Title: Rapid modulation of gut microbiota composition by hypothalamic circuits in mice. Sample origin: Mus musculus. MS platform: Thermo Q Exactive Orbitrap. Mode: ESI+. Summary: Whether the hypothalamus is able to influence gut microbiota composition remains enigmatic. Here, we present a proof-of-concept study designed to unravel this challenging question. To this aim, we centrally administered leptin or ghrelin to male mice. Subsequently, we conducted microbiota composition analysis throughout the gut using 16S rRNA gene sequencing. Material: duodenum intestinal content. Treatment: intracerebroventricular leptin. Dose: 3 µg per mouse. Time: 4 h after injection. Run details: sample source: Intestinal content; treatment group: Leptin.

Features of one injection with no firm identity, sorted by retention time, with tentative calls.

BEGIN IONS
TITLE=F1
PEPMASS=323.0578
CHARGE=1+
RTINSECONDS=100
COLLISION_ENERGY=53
53.039 5 C4H5+
55.018 7 C3H3O+
65.039 8 C5H5+
67.054 13 C5H7+
77.038 3
79.054 14 C6H7+
89.039 6 C7H5+
91.055 3
92.002 4
95.049 27 C6H7O+
103.054 14 C8H7+
105.045 6
105.070 19 C8H9+
107.049 19 C7H7O+
115.054 30 C9H7+
123.044 100 C7H7O2+
131.049 5 C9H7O+
133.065 42 C9H9O+
143.060 3
213.022 13 C9H9O4S+
323.058 45 C15H15O6S+ (precursor)
END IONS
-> Likely formula C15H14O6S ([M+H]+, ion C15H15O6S+). A better scan would help confirm this. Confidence 0.89.
Candidates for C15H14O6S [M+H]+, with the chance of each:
  O=S(=O)(O)Oc1ccc(C2COc3cc(O)ccc3C2)cc1 (0.25)
  not listed (0.75)

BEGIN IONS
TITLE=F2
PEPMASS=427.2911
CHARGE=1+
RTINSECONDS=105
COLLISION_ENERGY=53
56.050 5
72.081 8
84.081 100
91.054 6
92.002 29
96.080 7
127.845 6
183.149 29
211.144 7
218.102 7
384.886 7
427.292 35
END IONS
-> Low-mass fragments fit 84.081 C5H10N+, 72.081 C4H10N+, 56.050 C3H6N+. Commonly read as 84.081 (lysine or pipecolate immonium), though other structures fit. Candidate ion formulas, none certain: C21H39N4O5+ (score 0.12, explains 63%). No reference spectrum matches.

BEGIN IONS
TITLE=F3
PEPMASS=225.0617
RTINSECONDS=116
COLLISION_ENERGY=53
92.003 38
113.035 85 C4H5N2O2+
151.062 100 C6H7N4O+
END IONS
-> Best ion formula, uncertain: C8H9N4O4+. Confidence 0.77.

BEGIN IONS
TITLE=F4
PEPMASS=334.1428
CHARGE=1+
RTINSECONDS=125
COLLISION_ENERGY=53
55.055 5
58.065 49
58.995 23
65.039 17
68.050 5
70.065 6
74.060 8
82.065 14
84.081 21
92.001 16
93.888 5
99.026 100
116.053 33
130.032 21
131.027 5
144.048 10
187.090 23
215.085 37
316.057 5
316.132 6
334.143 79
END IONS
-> Candidate ion formulas, none certain: C13H24N3O5S+ (score 0.84, explains 94%). Top candidate: [M+H]+ of C13H23N3O5S. If C13H24N3O5S+: assigned ions: 316.132 C13H22N3O4S+, 215.085 C9H15N2O2S+, 187.090 C8H15N2OS+, 144.048 C6H10NOS+, 131.027 C4H7N2OS+, 130.032 C5H8NOS+, 116.053 C5H10NS+, 99.026 C5H7S+, 84.081 C5H10N+, 82.065 C5H8N+, 74.060 C3H8NO+, 70.065 C4H8N+, 68.050 C4H6N+, 65.039 C5H5+, 58.995 C2H3S+, 58.065 C3H8N+, 55.055 C4H7+. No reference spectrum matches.

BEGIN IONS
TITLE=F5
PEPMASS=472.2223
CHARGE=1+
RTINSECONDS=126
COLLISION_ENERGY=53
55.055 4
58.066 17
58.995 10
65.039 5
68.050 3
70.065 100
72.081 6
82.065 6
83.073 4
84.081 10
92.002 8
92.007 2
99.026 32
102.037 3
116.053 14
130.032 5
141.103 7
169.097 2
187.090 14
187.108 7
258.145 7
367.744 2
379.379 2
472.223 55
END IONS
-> Low-mass fragments fit 141.103 C7H13N2O+, 84.081 C5H10N+, 82.065 C5H8N+, 72.081 C4H10N+, 70.065 C4H8N+, 58.066 C3H8N+. Commonly read as 70.065 (proline immonium), though other structures fit. Candidate ion formulas, none certain: C20H34N5O6S+ (score 0.44, explains 93%). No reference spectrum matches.

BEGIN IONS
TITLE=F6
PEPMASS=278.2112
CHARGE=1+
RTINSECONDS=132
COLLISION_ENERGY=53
57.070 6 C4H9+
80.935 1
91.054 3 C7H7+
92.002 8
107.049 2 C7H7O+
108.932 2
124.118 1
136.834 1
148.076 2 C9H10NO+
162.092 2 C10H12NO+
204.138 2 C13H18NO+
206.118 2 C12H16NO2+
207.060 1
222.149 10 C13H20NO2+
234.184 2
262.181 4 C16H24NO2+
278.212 100 C17H28NO2+ (precursor)
END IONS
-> Likely formula C17H27NO2 ([M+H]+, ion C17H28NO2+). Confidence 0.86.

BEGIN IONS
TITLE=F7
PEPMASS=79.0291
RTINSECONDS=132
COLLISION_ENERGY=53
52.019 100 C3H2N+
61.400 10
71.986 9
END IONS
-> Likely formula C4H2N2 ([M+H]+, ion C4H3N2+). A better scan would help confirm this. Confidence 0.78.

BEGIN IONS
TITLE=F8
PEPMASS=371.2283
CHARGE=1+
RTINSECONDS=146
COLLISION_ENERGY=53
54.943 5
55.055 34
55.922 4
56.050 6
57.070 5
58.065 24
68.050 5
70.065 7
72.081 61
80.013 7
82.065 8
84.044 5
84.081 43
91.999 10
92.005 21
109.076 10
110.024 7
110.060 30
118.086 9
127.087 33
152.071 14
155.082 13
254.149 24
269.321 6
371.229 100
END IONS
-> Low-mass fragments fit 155.082 C7H11N2O2+, 152.071 C8H10NO2+, 127.087 C6H11N2O+, 118.086 C5H12NO2+, 110.060 C6H8NO+, 110.024 C5H4NO2+, 109.076 C6H9N2+, 84.081 C5H10N+, 84.044 C4H6NO+, 82.065 C5H8N+, 80.013 C4H2NO+, 72.081 C4H10N+, 70.065 C4H8N+, 68.050 C4H6N+, 58.065 C3H8N+, 57.070 C4H9+, 56.050 C3H6N+, 55.055 C4H7+. Commonly read as 84.081 (lysine or pipecolate immonium), though other structures fit. Candidate ion formulas, none certain: C17H31N4O5+ (score 0.21, explains 81%). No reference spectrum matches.

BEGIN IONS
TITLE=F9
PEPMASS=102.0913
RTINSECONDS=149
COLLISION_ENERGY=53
53.003 5
58.066 7 C3H8N+
60.045 8 C2H6NO+
61.040 100
70.065 12 C4H8N+
72.044 26 C3H6NO+
74.096 7 C4H12N+
86.061 5 C4H8NO+
87.068 80
102.091 83 C5H12NO+ (precursor)
END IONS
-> Composition C5H12NO+; not identified further. Confidence 0.96.

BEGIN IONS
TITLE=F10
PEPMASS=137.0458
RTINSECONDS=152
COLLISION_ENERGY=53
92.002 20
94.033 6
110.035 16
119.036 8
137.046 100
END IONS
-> Best ion formula, uncertain: C5H5N4O+.

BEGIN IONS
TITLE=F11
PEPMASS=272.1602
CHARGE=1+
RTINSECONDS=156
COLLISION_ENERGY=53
55.055 31 C4H7+
58.066 12 C3H8N+
67.055 16 C5H7+
70.065 28 C4H8N+
72.040 6
84.081 8 C5H10N+
95.086 21 C7H11+
98.061 9 C5H8NO+
112.112 100 C7H14N+
169.134 13 C9H17N2O+
173.093 22 C7H13N2O3+
197.129 6 C10H17N2O2+
247.910 7
272.160 74 C12H22N3O4+ (precursor)
END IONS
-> Best ion formula, uncertain: C12H22N3O4+. A better scan would help confirm this. Confidence 0.75.

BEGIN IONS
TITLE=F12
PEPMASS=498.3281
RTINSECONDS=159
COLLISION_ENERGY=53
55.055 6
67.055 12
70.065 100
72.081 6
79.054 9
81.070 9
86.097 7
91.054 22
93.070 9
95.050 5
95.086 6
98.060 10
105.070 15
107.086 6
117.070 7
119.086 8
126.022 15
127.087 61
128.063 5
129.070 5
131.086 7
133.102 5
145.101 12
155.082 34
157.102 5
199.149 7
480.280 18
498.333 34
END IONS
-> Low-mass fragments fit 155.082 C7H11N2O2+, 145.101 C11H13+, 133.102 C10H13+, 127.087 C6H11N2O+, 119.086 C9H11+, 117.070 C9H9+, 105.070 C8H9+, 98.060 C5H8NO+, 95.086 C7H11+, 93.070 C7H9+, 91.054 C7H7+, 86.097 C5H12N+, 81.070 C6H9+, 79.054 C6H7+, 72.081 C4H10N+, 70.065 C4H8N+, 67.055 C5H7+, 55.055 C4H7+. Commonly read as 91.054 (benzyl or tropylium), 70.065 (proline immonium), though other structures fit. No confident formula. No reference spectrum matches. The spectrum may be mixed.

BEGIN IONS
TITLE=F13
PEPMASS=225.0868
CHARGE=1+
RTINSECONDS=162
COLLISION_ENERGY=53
65.039 15 C5H5+
67.055 12 C5H7+
84.045 11 C4H6NO+
92.003 44
125.015 86
125.950 13
126.019 100 C5H4NO3+
151.062 47
180.066 22 C9H10NO3+
208.061 62 C10H10NO4+
225.086 14 C10H13N2O4+ (precursor)
END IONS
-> Best ion formula, uncertain: C10H13N2O4+. Confidence 0.71.

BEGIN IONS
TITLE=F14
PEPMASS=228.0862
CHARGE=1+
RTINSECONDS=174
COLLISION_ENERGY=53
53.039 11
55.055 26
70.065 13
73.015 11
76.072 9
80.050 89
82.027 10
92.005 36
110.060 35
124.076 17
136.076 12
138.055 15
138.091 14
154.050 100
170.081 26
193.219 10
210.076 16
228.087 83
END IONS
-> Mass differences fit H2O to 210.076. Low-mass fragments fit 170.081 C8H12NO3+, 154.050 C7H8NO3+, 138.091 C8H12NO+, 138.055 C7H8NO2+, 136.076 C8H10NO+, 124.076 C7H10NO+, 110.060 C6H8NO+, 80.050 C5H6N+, 70.065 C4H8N+, 55.055 C4H7+, 53.039 C4H5+. No confident formula. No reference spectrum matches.

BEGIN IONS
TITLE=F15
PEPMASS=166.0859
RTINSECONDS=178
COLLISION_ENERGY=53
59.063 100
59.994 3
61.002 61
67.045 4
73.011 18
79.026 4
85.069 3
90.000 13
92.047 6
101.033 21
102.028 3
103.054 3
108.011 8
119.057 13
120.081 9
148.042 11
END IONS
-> Best ion formula, uncertain: C9H12NO2+. Much of the strong signal is not assigned to this ion. The spectrum may be mixed.

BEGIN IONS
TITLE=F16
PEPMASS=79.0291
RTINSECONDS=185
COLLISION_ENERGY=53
51.765 9
52.019 100 C3H2N+
58.025 11
70.639 10
77.272 10
79.029 10 C4H3N2+ (precursor)
END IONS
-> Likely formula C4H2N2 ([M+H]+, ion C4H3N2+). A better scan would help confirm this. Confidence 0.89.
Candidates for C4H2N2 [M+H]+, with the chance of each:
  fumaronitrile, N#CC=CC#N (0.30)
  not listed (0.70)

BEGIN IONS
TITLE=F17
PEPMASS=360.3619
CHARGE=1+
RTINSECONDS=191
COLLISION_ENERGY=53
58.066 25 C3H8N+
65.039 10 C5H5+
91.054 100 C7H7+
92.004 12
268.300 8 C18H38N+
360.363 43 C25H46N+ (precursor)
END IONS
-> [M]+ of C25H46N; a weak lead is Cetalkonium, CCCCCCCCCCCCCCCC[N+](C)(C)Cc1ccccc1 or something close to it. Class: Benzene and substituted derivatives. Confidence 0.69.
Candidates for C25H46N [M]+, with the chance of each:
  Cetalkonium, CCCCCCCCCCCCCCCC[N+](C)(C)Cc1ccccc1 (0.69)
  not listed (0.31)

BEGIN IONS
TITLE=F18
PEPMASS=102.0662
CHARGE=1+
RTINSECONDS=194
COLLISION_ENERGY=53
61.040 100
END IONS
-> Composition C3H8N3O+; not identified further. A better scan would help confirm this. Confidence 0.98.

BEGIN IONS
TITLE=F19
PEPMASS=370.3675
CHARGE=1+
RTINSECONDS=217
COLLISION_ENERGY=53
53.002 3 C3HO+
55.055 4 C4H7+
57.070 20 C4H9+
69.070 4 C5H9+
71.086 12 C5H11+
72.979 4
73.029 4 C3H5O2+
81.070 4 C6H9+
83.085 5 C6H11+
85.101 5 C6H13+
92.003 5
95.086 6 C7H11+
192.942 4
216.252 4
236.827 4
311.295 52 C20H39O2+
370.368 100 C23H48NO2+ (precursor)
END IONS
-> Likely Choline stearate, CCCCCCCCCCCCCCCCCC(=O)OCC[N+](C)(C)C or a close isomer (C23H48NO2, [M]+). Class: Organonitrogen compounds. Confidence 0.75.
Candidates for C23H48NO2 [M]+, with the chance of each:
  Choline stearate, CCCCCCCCCCCCCCCCCC(=O)OCC[N+](C)(C)C (0.75)
  not listed (0.25)
